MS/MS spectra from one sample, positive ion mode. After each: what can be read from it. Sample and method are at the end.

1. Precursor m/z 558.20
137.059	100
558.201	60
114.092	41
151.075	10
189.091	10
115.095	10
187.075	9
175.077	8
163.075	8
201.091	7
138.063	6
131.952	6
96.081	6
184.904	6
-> Small ions: 114.092 C6H12NO+, 96.081 C6H10N+. No confident formula. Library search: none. It comes off at 2.8 min.

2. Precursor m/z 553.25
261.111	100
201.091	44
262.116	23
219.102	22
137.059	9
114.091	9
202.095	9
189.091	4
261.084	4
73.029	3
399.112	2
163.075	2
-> Small ions: 114.091 C6H12NO+. No confident formula. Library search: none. It comes off at 2.8 min.

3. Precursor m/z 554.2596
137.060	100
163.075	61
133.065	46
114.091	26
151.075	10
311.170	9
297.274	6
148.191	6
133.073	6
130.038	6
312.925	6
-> Small ions: 133.065 C9H9O+, 114.091 C6H12NO+. No confident formula. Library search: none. It comes off at 2.9 min.

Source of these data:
Source: Euphorbiaceae
Mass spectrometer: Q-Exactive Plus
Preparation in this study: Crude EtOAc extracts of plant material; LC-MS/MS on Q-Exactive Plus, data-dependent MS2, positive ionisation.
Setting: New Caledonia
Extract: ethyl acetate
Method: Q-Exactive Plus, ddMS2, positive mode
Material: plant crude extract
Project: New Caledonian Euphorbiaceae part2
Repository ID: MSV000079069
